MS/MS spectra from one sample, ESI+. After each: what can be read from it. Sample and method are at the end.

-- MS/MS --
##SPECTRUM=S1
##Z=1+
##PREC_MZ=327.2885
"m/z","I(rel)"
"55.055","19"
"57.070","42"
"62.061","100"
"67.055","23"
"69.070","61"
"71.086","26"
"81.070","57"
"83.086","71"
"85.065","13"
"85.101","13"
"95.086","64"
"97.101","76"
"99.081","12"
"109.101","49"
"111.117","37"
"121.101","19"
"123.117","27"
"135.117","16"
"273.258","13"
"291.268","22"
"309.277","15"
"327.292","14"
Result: The ion is C20H39O3+. (p = 0.97). It comes off at 5.6 min.
Peak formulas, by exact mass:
- 55.055 = C4H7+
- 57.070 = C4H9+
- 67.055 = C5H7+
- 69.070 = C5H9+
- 71.086 = C5H11+
- 81.070 = C6H9+
- 83.086 = C6H11+
- 85.065 = C5H9O+
- 85.101 = C6H13+
- 95.086 = C7H11+
- 97.101 = C7H13+
- 99.081 = C6H11O+
- 109.101 = C8H13+
- 111.117 = C8H15+
- 123.117 = C9H15+
- 135.117 = C10H15+
- 273.258 = C20H33+
- 291.268 = C20H35O+
- 327.292 = C20H39O3+ precursor

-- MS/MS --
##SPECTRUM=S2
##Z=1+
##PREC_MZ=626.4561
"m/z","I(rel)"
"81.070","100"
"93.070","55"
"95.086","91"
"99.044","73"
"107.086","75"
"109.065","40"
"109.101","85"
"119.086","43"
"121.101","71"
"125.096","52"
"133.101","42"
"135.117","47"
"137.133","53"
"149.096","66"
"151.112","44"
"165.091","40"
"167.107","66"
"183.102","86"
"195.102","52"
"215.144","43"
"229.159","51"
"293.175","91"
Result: By mass alone: 151.112 C10H15O+, 149.096 C10H13O+, 137.133 C10H17+, 135.117 C10H15+, 119.086 C9H11+, 109.101 C8H13+, 109.065 C7H9O+, 107.086 C8H11+, 99.044 C5H7O2+, 95.086 C7H11+, 93.070 C7H9+, 81.070 C6H9+. Formula candidates: C34H64N3O5S+ (100% of fragment height). It comes off at 5.6 min.

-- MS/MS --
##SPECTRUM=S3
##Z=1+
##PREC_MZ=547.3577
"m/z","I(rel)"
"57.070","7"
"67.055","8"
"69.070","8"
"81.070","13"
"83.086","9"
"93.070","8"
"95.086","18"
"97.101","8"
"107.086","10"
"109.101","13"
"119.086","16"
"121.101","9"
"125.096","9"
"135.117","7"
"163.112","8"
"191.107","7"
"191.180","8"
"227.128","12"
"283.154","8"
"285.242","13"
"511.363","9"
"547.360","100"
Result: By mass alone: 163.112 C11H15O+, 135.117 C10H15+, 119.086 C9H11+, 109.101 C8H13+, 107.086 C8H11+, 97.101 C7H13+, 95.086 C7H11+, 93.070 C7H9+, 83.086 C6H11+, 81.070 C6H9+, 69.070 C5H9+, 67.055 C5H7+, 57.070 C4H9+. Formula candidates: C27H51N2O9+ (95% of fragment height). It comes off at 5.6 min.

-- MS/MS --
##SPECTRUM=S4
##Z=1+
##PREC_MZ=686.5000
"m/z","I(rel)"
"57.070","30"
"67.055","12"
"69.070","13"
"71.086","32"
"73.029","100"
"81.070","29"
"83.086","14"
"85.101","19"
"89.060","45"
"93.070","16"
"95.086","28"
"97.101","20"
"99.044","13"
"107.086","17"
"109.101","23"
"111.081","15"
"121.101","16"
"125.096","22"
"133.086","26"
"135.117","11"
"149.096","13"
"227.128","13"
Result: By mass alone: 149.096 C10H13O+, 135.117 C10H15+, 111.081 C7H11O+, 109.101 C8H13+, 107.086 C8H11+, 99.044 C5H7O2+, 97.101 C7H13+, 95.086 C7H11+, 93.070 C7H9+, 89.060 C4H9O2+, 85.101 C6H13+, 83.086 C6H11+, 81.070 C6H9+, 73.029 C3H5O2+, 71.086 C5H11+, 69.070 C5H9+, 67.055 C5H7+, 57.070 C4H9+. It comes off at 5.6 min.

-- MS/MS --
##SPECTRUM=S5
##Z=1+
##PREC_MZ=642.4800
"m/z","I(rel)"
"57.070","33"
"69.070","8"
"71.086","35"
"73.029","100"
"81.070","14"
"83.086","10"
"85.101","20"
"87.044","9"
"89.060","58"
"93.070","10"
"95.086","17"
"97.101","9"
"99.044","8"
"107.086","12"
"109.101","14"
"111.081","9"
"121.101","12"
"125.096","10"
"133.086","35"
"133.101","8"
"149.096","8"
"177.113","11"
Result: Likely formula C32H64O11 ([M+NH4]+, ion C32H68NO11+). This scan alone may not settle the call. (p = 0.84). It comes off at 5.6 min.
Chance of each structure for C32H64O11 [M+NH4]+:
- CCCCCCCCCCCCCOCCOCCOCCOCCOCCOCCOCCOCCOCCOC=O (in silico), p=0.12
- CCCCCCCCCCCCCOCCOCCOCCOCCOCCOCCOCCOCCOCCC(=O)O, p=0.04
- something else, p=0.84
Peak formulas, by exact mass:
- 57.070 = C4H9+
- 69.070 = C5H9+
- 71.086 = C5H11+
- 73.029 = C3H5O2+
- 81.070 = C6H9+
- 83.086 = C6H11+
- 85.101 = C6H13+
- 87.044 = C4H7O2+
- 89.060 = C4H9O2+
- 93.070 = C7H9+
- 95.086 = C7H11+
- 97.101 = C7H13+
- 99.044 = C5H7O2+
- 107.086 = C8H11+
- 109.101 = C8H13+
- 111.081 = C7H11O+
- 149.096 = C10H13O+
- 177.113 = C8H17O4+

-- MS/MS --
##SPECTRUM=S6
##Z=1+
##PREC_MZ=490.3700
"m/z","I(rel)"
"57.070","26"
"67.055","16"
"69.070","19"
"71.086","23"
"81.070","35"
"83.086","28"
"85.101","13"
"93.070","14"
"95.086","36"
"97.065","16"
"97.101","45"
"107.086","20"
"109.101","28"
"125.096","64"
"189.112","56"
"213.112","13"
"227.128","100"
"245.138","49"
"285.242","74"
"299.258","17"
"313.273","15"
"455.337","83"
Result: By mass alone: 109.101 C8H13+, 107.086 C8H11+, 97.101 C7H13+, 97.065 C6H9O+, 95.086 C7H11+, 93.070 C7H9+, 85.101 C6H13+, 83.086 C6H11+, 81.070 C6H9+, 71.086 C5H11+, 69.070 C5H9+, 67.055 C5H7+, 57.070 C4H9+. It comes off at 5.6 min.

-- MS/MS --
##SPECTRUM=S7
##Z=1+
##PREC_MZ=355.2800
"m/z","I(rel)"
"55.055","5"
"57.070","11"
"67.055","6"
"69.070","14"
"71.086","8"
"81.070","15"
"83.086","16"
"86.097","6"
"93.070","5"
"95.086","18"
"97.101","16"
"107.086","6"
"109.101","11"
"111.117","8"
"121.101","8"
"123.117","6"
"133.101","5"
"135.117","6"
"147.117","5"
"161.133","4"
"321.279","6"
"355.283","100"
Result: By mass alone: 147.117 C11H15+, 135.117 C10H15+, 123.117 C9H15+, 111.117 C8H15+, 109.101 C8H13+, 107.086 C8H11+, 97.101 C7H13+, 95.086 C7H11+, 93.070 C7H9+, 86.097 C5H12N+, 83.086 C6H11+, 81.070 C6H9+, 71.086 C5H11+, 69.070 C5H9+, 67.055 C5H7+, 57.070 C4H9+, 55.055 C4H7+. It comes off at 5.6 min.

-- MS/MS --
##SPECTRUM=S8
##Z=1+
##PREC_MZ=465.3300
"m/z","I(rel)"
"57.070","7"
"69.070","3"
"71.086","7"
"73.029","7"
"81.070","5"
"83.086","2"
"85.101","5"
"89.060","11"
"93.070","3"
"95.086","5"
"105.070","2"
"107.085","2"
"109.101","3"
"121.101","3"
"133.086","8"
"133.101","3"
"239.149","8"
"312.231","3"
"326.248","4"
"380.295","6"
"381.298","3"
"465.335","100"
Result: By mass alone: 109.101 C8H13+, 107.085 C8H11+, 105.070 C8H9+, 95.086 C7H11+, 93.070 C7H9+, 89.060 C4H9O2+, 85.101 C6H13+, 83.086 C6H11+, 81.070 C6H9+, 73.029 C3H5O2+, 71.086 C5H11+, 69.070 C5H9+, 57.070 C4H9+. It comes off at 5.7 min.

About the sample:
Organism or sample type: Homo sapiens
Instrument: Q Exactive
Material: feces
Clinical group: healthy
Extract: ethanol-water (9:1)
Method: C18 positive ESI, Q Exactive
Data set: Amerindians UrbanizationGradient
Accession: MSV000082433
